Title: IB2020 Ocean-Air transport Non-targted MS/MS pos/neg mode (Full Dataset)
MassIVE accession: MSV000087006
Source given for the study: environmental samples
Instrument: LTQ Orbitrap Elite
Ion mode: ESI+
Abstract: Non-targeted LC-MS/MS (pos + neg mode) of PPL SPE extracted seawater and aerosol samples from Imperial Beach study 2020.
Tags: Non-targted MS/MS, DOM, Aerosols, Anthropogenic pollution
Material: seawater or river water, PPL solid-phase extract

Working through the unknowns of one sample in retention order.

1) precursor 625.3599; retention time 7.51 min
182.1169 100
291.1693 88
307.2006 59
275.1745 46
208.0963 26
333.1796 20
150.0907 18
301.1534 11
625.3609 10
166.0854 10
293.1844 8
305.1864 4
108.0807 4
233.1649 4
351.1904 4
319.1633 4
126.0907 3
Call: Ion formula probably C34H49N4O7+. (p = 0.69).
Peak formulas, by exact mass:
625.3609: C34H49N4O7+ precursor
333.1796: C18H25N2O4+
307.2006: C17H27N2O3+
301.1534: C17H21N2O3+
293.1844: C16H25N2O3+
291.1693: C16H23N2O3+
275.1745: C16H23N2O2+
208.0963: C11H14NO3+
182.1169: C10H16NO2+
166.0854: C9H12NO2+
150.0907: C9H12NO+
108.0807: C7H10N+

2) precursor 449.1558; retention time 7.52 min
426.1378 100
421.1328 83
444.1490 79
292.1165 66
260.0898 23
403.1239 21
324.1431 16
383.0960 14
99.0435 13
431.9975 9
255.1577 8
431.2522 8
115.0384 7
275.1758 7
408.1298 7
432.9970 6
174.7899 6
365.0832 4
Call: Low-mass fragments fit 115.0384 C5H7O3+, 99.0435 C5H7O2+. No formula scored well. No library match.

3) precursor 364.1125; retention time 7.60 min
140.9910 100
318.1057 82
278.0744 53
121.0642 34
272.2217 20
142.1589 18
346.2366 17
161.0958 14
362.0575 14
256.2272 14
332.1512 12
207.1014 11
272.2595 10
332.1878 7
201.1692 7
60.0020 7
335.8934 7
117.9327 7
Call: Ion formula probably C19H21ClNO4+. What was isolated is the M+2 isotope of that ion.

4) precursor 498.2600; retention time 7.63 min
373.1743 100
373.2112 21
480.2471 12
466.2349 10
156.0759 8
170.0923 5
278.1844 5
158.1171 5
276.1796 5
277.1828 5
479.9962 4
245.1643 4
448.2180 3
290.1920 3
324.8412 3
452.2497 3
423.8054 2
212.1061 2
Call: Mass differences fit H2O to 480.2471. Low-mass fragments fit 156.0759 C6H10N3O2+. No formula scored well. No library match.

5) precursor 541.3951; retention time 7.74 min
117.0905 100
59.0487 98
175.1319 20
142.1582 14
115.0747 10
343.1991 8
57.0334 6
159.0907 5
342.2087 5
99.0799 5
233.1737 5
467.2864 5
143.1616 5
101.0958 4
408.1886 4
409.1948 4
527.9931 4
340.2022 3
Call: Likely PPG (9), CC(O)COC(C)COC(C)COC(C)COC(C)COC(C)COC(C)COC(C)COC(C)CO (C27H56O10, [M+H]+). Class: Organooxygen compounds. (p = 0.90).
Peak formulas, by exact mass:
233.1737: C12H25O4+
175.1319: C9H19O3+
117.0905: C6H13O2+
115.0747: C6H11O2+
101.0958: C6H13O+
99.0799: C6H11O+
59.0487: C3H7O+
57.0334: C3H5O+
Ranked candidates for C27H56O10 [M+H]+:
PPG (9), CC(O)COC(C)COC(C)COC(C)COC(C)COC(C)COC(C)COC(C)COC(C)CO 90%
not listed 10%

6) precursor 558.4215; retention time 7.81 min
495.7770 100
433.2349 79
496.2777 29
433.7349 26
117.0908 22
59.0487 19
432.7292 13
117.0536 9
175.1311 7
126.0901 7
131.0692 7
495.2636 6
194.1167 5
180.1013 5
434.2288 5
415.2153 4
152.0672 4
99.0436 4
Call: Ion formula C27H60NO10+; adduct and structure open. This scan alone may not settle the call. Much of the strong signal is not assigned to this ion.

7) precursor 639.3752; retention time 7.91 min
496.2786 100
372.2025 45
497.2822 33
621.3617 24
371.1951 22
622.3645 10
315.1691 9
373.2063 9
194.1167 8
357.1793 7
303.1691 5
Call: Ion formula probably C35H51N4O7+. (p = 0.68).
Peak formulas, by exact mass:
621.3617: C35H49N4O6+ (loss of H2O)
496.2786: C28H38N3O5+
372.2025: C21H28N2O4+•
371.1951: C21H27N2O4+
357.1793: C20H25N2O4+
315.1691: C18H23N2O3+
303.1691: C17H23N2O3+
194.1167: C11H16NO2+

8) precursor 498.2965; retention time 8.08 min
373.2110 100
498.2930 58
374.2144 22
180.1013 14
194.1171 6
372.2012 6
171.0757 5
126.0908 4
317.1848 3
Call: Ion formula probably C28H40N3O5+. (p = 0.57).
Peak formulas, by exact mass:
498.2930: C28H40N3O5+ precursor
373.2110: C21H29N2O4+
194.1171: C11H16NO2+
180.1013: C10H14NO2+
171.0757: C7H11N2O3+

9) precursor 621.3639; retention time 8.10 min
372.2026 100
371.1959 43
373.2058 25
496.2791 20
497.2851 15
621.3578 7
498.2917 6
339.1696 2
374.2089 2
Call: Likely formula C35H48N4O6 ([M+H]+, ion C35H49N4O6+). Class: Tetrapyrroles and derivatives. (p = 0.83).
Peak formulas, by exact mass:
621.3578: C35H49N4O6+ precursor
497.2851: C28H39N3O5+•
496.2791: C28H38N3O5+
372.2026: C21H28N2O4+•
371.1959: C21H27N2O4+
Ranked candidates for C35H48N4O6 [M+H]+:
CCC1=C(C)C(Cc2[nH]c(C=C3N=C(CC4NC(=O)C(C)C4CC)C(C)=C3CCC(=O)OC)c(CCC(=O)OC)c2C)NC1=O (in silico) 18%
not listed 82%

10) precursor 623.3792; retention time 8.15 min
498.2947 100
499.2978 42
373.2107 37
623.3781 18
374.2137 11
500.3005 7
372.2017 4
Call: Ion formula probably C35H51N4O6+. (p = 0.57).
Peak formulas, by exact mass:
623.3781: C35H51N4O6+ precursor
498.2947: C28H40N3O5+
373.2107: C21H29N2O4+

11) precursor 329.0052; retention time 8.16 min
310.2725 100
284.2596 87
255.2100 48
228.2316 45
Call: Ion formula probably C9H19Cl3O4P+. What was isolated is the M+2 isotope of that ion.

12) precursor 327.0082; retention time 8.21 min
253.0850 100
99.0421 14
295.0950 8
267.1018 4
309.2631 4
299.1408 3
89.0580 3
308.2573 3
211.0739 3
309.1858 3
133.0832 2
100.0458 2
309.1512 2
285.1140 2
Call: Ion formula probably C9H19Cl3O4P+. This scan alone may not settle the call.

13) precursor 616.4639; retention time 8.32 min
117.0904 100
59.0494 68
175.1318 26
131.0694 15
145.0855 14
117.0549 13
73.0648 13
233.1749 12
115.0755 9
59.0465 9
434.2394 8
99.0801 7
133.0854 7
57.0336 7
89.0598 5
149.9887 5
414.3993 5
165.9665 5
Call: [M+NH4]+ of C30H62O11; best candidate, uncertain: PPG (10), CC(O)COC(C)COC(C)COC(C)COC(C)COC(C)COC(C)COC(C)COC(C)COC(C)CO. Class: Organooxygen compounds. (p = 0.63).
Peak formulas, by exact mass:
175.1318: C9H19O3+
145.0855: C7H13O3+
133.0854: C6H13O3+
131.0694: C6H11O3+
117.0904: C6H13O2+
117.0549: C5H9O3+
115.0755: C6H11O2+
99.0801: C6H11O+
89.0598: C4H9O2+
73.0648: C4H9O+
59.0494: C3H7O+
57.0336: C3H5O+
Ranked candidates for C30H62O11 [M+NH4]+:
PPG (10), CC(O)COC(C)COC(C)COC(C)COC(C)COC(C)COC(C)COC(C)COC(C)COC(C)CO 63%
CC(O)COC(C)COC(C)COC(C)COC(C)COCC(C)OCC(C)OCC(C)OCC(C)OCC(C)O 7%
not listed 30%

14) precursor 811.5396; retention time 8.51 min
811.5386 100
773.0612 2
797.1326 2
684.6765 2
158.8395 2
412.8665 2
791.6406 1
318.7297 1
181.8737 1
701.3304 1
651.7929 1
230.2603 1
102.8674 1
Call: Ion formula probably C39H80NaO15+. Another ion of the same compound would help confirm this.

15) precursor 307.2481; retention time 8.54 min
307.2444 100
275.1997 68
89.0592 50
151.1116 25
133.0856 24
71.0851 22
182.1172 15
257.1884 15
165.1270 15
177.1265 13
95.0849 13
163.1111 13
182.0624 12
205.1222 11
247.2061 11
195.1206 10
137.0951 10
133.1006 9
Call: Ion formula probably C16H35O5+.

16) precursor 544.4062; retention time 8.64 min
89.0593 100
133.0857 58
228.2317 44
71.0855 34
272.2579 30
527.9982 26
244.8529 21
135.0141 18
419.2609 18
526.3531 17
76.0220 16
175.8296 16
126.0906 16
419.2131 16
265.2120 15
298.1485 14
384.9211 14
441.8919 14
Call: Ion formula C26H58NO10+; adduct and structure open. Class: Organooxygen compounds. This scan alone may not settle the call. (p = 0.91).
Peak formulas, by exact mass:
298.1485: C11H24NO8+
272.2579: C16H34NO2+
228.2317: C14H30NO+
133.0857: C6H13O3+
89.0593: C4H9O2+
71.0855: C5H11+

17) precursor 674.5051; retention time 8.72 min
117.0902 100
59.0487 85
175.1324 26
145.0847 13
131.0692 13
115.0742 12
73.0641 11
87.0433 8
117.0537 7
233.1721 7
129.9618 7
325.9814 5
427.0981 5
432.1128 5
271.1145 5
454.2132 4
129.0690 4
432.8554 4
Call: Likely PPG (11), CC(O)COC(C)COC(C)COC(C)COC(C)COC(C)COC(C)COC(C)COC(C)COC(C)COC(C)CO (C33H68O12, [M+NH4]+). Class: Organooxygen compounds. (p = 0.88).
Peak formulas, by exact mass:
175.1324: C9H19O3+
145.0847: C7H13O3+
131.0692: C6H11O3+
129.0690: C10H9+
117.0902: C6H13O2+
117.0537: C5H9O3+
115.0742: C6H11O2+
87.0433: C4H7O2+
73.0641: C4H9O+
59.0487: C3H7O+
Ranked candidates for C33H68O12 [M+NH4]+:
PPG (11), CC(O)COC(C)COC(C)COC(C)COC(C)COC(C)COC(C)COC(C)COC(C)COC(C)COC(C)CO 88%
not listed 12%

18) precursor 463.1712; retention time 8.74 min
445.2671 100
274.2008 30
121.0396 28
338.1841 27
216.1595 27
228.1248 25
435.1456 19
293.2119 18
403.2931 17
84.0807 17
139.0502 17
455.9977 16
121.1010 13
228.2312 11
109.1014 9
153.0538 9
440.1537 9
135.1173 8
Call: Low-mass fragments fit 153.0538 C8H9O3+, 121.1010 C9H13+, 84.0807 C5H10N+. No formula scored well. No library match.

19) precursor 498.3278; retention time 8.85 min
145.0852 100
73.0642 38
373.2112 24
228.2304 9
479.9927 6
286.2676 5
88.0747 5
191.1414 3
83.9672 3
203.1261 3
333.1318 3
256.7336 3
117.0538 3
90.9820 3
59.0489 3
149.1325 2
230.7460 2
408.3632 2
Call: Likely formula C23H44O10 ([M+NH4]+, ion C23H48NO10+). This scan alone may not settle the call. (p = 0.85).
Peak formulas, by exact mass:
228.2304: C14H30NO+
145.0852: C7H13O3+
73.0642: C4H9O+

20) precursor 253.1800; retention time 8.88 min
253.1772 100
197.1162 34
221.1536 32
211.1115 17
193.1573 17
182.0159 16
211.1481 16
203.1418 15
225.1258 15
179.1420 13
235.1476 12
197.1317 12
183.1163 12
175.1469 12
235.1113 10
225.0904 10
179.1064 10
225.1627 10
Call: Likely formula C15H24O3 ([M+H]+, ion C15H25O3+).

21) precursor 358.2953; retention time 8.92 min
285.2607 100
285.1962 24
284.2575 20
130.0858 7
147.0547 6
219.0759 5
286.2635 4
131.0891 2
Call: Ion formula probably C20H40NO4+. Much of the strong signal is not assigned to this ion.

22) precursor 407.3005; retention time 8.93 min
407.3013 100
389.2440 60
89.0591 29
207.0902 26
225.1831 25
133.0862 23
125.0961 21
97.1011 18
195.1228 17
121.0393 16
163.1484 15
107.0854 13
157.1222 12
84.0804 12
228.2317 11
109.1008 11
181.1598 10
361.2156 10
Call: Low-mass fragments fit 109.1008 C8H13+, 107.0854 C8H11+, 97.1011 C7H13+, 89.0591 C4H9O2+, 84.0804 C5H10N+. No formula scored well. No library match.

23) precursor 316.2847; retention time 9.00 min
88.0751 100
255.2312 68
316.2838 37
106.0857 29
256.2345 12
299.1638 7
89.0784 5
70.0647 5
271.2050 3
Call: [M+H]+ of C18H37NO3; probably N,N-bis(2-hydroxyethyl)tetradecanamide, CCCCCCCCCCCCCC(=O)N(CCO)CCO or a near isomer. Class: Fatty Acyls. (p = 0.71).
Peak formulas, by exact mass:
316.2838: C18H38NO3+ precursor
255.2312: C16H31O2+ (loss of C2H7NO)
106.0857: C4H12NO2+
88.0751: C4H10NO+
70.0647: C4H8N+
Ranked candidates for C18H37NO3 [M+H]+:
N,N-bis(2-hydroxyethyl)tetradecanamide, CCCCCCCCCCCCCC(=O)N(CCO)CCO 71%
not listed 29%

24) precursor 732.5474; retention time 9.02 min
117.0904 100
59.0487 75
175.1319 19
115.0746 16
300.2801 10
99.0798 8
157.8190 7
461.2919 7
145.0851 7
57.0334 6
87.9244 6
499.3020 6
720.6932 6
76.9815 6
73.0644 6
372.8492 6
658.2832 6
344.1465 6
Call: Likely PPG (12), CC(O)COC(C)COC(C)COC(C)COC(C)COC(C)COC(C)COC(C)COC(C)COC(C)COC(C)COC(C)CO (C36H74O13, [M+NH4]+). Class: Organooxygen compounds. (p = 0.89).
Peak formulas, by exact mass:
300.2801: C22H36+•
175.1319: C9H19O3+
145.0851: C7H13O3+
117.0904: C6H13O2+
115.0746: C6H11O2+
99.0798: C6H11O+
73.0644: C4H9O+
59.0487: C3H7O+
57.0334: C3H5O+
Ranked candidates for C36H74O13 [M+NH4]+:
PPG (12), CC(O)COC(C)COC(C)COC(C)COC(C)COC(C)COC(C)COC(C)COC(C)COC(C)COC(C)COC(C)CO 89%
not listed 11%

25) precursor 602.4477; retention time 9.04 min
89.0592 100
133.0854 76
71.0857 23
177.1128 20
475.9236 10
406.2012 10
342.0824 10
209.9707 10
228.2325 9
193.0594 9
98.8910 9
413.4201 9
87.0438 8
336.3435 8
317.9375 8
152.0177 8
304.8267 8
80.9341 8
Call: Ion formula probably C29H64NO11+. This scan alone may not settle the call. (p = 0.70).
Peak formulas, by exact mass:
152.0177: C3H6NO6+
133.0854: C6H13O3+
89.0592: C4H9O2+
87.0438: C4H7O2+
71.0857: C5H11+
